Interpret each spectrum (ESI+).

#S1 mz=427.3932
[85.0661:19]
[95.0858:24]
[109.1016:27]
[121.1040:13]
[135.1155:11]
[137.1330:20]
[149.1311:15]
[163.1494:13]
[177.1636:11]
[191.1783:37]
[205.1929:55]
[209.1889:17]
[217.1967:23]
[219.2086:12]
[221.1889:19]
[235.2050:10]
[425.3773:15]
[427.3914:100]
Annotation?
Likely formula C30H50O ([M+H]+, ion C30H51O+). tR 815 s.

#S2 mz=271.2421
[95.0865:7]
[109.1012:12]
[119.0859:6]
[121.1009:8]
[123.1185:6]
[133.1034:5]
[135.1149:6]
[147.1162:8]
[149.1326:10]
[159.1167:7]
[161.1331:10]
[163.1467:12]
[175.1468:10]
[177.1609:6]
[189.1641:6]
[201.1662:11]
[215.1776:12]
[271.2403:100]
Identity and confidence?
Neutral losses: C4H8 to 215.1776. Ion formula C20H31+; adduct and structure open. tR 881 s.

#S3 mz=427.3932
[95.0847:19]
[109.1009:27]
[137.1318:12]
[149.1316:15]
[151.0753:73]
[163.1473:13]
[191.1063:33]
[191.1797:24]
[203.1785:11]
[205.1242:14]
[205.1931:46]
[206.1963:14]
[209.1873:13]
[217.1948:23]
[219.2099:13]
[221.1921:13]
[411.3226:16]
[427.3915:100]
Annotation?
Likely formula C30H50O ([M+H]+, ion C30H51O+). tR 835 s.

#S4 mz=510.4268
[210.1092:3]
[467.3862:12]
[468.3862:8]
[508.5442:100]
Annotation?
Tentative composition C29H56N3O4+. Another ion of the same compound would help confirm this. Some main peaks are unassigned, so the spectrum may be mixed. tR 808 s.

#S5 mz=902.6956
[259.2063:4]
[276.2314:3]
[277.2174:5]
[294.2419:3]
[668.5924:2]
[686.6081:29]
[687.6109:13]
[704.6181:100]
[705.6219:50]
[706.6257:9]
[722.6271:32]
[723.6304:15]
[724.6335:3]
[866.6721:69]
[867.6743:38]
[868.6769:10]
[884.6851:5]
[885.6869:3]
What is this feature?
Neutral losses: 2 H2O to 866.6721, C6H12O6 to 722.6271. tR 827 s.

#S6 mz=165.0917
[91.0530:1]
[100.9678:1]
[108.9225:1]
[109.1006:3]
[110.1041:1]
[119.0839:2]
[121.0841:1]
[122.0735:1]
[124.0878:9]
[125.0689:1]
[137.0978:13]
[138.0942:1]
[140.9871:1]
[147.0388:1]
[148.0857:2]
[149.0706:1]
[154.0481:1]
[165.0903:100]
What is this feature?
Ion formula C10H13O2+; adduct and structure open. This scan alone may not settle the call. tR 880 s.

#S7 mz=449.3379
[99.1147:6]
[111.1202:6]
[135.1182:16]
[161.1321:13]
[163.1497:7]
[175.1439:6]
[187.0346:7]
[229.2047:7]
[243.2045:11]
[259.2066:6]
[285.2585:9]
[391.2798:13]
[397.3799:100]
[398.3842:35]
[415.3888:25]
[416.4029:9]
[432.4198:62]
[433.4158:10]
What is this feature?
Tentative composition C29H46NaO2+. Another ion of the same compound would help confirm this. Some main peaks are unassigned, so the spectrum may be mixed. tR 795 s.

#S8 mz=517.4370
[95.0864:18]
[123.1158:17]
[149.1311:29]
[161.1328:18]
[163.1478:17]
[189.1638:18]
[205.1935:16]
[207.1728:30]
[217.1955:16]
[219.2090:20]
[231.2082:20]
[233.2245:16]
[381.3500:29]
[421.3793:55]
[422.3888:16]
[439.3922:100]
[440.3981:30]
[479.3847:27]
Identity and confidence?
Small ions: 161.1328 C12H17+, 95.0864 C7H11+. Tentative formulas, best first: C32H57N2O3+ (85% of fragment height). Top candidate: [M+H]+ of C32H56N2O3. tR 865 s.

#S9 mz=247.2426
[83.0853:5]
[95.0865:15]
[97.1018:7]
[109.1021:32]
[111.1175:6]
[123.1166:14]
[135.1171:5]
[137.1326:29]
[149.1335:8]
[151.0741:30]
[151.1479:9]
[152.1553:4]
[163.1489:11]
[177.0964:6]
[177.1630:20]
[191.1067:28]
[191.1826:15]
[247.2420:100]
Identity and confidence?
Tentative composition C18H31+. tR 828 s.

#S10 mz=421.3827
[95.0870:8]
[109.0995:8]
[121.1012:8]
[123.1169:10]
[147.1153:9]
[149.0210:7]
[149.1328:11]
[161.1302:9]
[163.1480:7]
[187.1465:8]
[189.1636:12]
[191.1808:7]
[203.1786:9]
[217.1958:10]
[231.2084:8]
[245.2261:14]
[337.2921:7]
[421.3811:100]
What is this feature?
Tentative composition C31H49+. This scan alone may not settle the call. tR 867 s.

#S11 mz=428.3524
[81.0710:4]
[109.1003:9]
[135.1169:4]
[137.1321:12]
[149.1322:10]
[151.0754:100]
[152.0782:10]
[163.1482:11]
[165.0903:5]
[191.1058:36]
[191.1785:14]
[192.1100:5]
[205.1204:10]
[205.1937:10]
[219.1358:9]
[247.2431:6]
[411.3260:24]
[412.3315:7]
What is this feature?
Neutral losses: NH3 to 411.3260. [M+NH4]+ of C28H42O2; probably gamma-Tocotrienol, CC(C)=CCCC(C)=CCCC(C)=CCCC1(C)CCc2cc(O)c(C)c(C)c2O1 or a near isomer. Likely class: Prenol lipids. tR 821 s.
Chance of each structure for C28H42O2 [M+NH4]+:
  gamma-Tocotrienol, CC(C)=CCCC(C)=CCCC(C)=CCCC1(C)CCc2cc(O)c(C)c(C)c2O1 (0.18)
  beta-Tocotrienol, CC(C)=CCCC(C)=CCCC(C)=CCCC1(C)CCc2c(C)c(O)cc(C)c2O1 (0.18)
  CC(C)=CCCC(C)=CCCC(C)=CCCC1(C)CCc2c(cc(C)c(O)c2C)O1 (0.04)
  COc1ccc2c(c1C)CCC(C)(CCC=C(C)CCC=C(C)CCC=C(C)C)O2 (0.03)
  other (0.57)

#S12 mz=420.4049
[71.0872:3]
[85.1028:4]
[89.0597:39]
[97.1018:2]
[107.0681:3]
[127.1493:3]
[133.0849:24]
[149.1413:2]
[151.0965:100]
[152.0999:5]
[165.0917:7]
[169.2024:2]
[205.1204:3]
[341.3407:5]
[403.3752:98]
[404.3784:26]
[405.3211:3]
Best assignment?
[M+NH4]+ of C24H50O4; a weak lead is 2-[2-(2-octadecoxyethoxy)ethoxy]ethanol, CCCCCCCCCCCCCCCCCCOCCOCCOCCO or something close to it. tR 823 s.
Chance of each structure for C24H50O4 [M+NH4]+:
  2-[2-(2-octadecoxyethoxy)ethoxy]ethanol, CCCCCCCCCCCCCCCCCCOCCOCCOCCO (0.50)
  CC(C)CCCCCCCCCCCCCCCOCCOCCOCCO (in silico) (0.03)
  other (0.47)

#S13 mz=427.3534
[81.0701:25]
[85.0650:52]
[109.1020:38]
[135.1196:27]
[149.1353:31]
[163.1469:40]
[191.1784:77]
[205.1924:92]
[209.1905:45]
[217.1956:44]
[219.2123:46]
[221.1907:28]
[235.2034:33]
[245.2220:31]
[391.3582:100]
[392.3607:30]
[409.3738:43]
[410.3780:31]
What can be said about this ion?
Small ions: 109.1020 C8H13+, 81.0701 C6H9+. tR 806 s.

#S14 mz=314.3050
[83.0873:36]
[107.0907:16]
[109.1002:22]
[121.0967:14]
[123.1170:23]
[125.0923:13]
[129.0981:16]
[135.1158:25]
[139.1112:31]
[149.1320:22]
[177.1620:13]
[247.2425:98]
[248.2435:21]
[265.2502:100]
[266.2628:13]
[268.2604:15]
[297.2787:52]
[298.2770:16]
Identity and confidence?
Neutral losses: NH3 to 297.2787. Ion formula C19H40NO2+; adduct and structure open. tR 838 s.

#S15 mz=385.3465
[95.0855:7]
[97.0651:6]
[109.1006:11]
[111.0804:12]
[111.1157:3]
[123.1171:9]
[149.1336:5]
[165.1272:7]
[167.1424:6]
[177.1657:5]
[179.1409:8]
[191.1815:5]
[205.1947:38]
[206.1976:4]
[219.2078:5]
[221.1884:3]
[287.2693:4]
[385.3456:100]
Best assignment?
Likely formula C27H44O ([M+H]+, ion C27H45O+). tR 825 s.

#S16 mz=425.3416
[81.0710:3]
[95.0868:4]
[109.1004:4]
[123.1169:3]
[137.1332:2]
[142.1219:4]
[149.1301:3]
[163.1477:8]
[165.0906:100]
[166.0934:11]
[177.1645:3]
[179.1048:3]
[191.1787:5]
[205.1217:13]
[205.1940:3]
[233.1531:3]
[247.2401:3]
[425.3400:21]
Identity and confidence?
[M+H]+ of C29H44O2; a weak lead is alpha-Tocotrienol, CC(C)=CCCC(C)=CCCC(C)=CCCC1(C)CCc2c(C)c(O)c(C)c(C)c2O1 or something close to it. tR 878 s.
Chance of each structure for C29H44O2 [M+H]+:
  alpha-Tocotrienol, CC(C)=CCCC(C)=CCCC(C)=CCCC1(C)CCc2c(C)c(O)c(C)c(C)c2O1 (0.37)
  C=C(CCC=C(C)CCC=C(C)CCC=C(C)C)CCc1c(C)c(O)c(C)c(C)c1O (0.08)
  COc1cc2c(c(C)c1C)OC(C)(CCC=C(C)CCC=C(C)CCC=C(C)C)CC2 (0.04)
  other (0.51)

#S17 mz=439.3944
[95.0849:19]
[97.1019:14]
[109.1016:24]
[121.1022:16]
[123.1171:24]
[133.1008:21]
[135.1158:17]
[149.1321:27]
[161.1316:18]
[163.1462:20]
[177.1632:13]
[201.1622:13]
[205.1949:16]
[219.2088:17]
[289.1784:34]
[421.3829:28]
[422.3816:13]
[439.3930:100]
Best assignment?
Neutral losses: H2O to 421.3829. Ion formula C31H51O+; adduct and structure open. tR 865 s.

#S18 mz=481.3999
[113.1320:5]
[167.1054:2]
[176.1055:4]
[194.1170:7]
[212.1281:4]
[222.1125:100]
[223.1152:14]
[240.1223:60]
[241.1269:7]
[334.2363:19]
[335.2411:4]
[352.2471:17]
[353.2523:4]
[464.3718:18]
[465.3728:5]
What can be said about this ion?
Neutral losses: NH3 to 464.3718. Likely formula C28H49NO4 ([M+NH4]+, ion C28H53N2O4+). Likely class: Fatty Acyls. tR 829 s.

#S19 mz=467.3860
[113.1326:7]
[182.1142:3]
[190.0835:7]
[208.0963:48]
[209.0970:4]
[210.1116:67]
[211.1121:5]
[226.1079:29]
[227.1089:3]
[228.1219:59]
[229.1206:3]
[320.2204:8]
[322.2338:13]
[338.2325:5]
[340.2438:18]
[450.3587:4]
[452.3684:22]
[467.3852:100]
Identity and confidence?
Tentative composition C32H51O2+. This scan alone may not settle the call. Some main peaks are unassigned, so the spectrum may be mixed. tR 811 s.

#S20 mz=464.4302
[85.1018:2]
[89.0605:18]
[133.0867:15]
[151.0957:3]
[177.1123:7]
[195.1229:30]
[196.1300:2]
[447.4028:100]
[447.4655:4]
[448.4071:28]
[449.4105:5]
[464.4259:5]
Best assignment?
Neutral losses: NH3 to 447.4028. [M+NH4]+ of C26H54O5; a weak lead is 2-[2-[2-(2-octadecoxyethoxy)ethoxy]ethoxy]ethanol, CCCCCCCCCCCCCCCCCCOCCOCCOCCOCCO or something close to it. tR 820 s.
Chance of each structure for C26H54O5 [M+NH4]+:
  2-[2-[2-(2-octadecoxyethoxy)ethoxy]ethoxy]ethanol, CCCCCCCCCCCCCCCCCCOCCOCCOCCOCCO (0.56)
  other (0.44)

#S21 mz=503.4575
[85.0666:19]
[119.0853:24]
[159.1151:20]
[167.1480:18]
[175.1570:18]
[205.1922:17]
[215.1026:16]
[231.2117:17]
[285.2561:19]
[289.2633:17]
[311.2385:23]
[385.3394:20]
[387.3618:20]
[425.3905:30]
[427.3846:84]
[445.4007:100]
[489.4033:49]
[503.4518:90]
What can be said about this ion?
Small ions: 119.0853 C9H11+. tR 834 s.

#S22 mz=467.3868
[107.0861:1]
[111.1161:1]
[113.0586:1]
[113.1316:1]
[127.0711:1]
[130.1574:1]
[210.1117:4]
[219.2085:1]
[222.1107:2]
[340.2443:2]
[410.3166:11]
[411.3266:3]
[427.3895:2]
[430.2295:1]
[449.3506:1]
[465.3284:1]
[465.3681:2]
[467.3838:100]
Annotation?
Small ions: 113.1316 C8H17+, 111.1161 C8H15+, 107.0861 C8H11+. tR 834 s.

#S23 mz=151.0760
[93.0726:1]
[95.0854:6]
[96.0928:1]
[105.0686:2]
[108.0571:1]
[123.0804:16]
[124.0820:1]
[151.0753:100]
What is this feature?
Neutral losses: CO to 123.0804. Likely formula C9H10O2 ([M+H]+, ion C9H11O2+). tR 825 s.
Chance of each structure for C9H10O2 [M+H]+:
  2-Ethyl-4-(2-furanyl)-2-propenal, CCC(C=O)=Cc1ccco1 (0.12)
  2-methyl-3-(3-methylfuran-2-yl)prop-2-enal, CC(C=O)=Cc1occc1C (0.06)
  other (0.82)

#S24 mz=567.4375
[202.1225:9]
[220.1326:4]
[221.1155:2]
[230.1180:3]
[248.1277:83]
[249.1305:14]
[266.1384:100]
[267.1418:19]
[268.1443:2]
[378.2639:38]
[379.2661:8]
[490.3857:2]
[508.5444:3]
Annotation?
Likely formula C32H55NO6 ([M+NH4]+, ion C32H59N2O6+). tR 829 s.

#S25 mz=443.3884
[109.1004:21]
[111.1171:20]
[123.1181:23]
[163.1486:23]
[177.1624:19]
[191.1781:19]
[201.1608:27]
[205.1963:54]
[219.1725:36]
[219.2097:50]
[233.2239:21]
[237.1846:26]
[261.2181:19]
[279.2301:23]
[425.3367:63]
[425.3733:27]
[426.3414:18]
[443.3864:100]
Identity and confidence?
Likely formula C30H50O2 ([M+H]+, ion C30H51O2+). tR 818 s.

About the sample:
Source given for the study: eudicotyledons
MS platform: Maxis II q-TOF
Preparation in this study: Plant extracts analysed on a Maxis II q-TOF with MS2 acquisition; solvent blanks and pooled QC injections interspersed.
Material: stem
Dataset: Various plant parts
MassIVE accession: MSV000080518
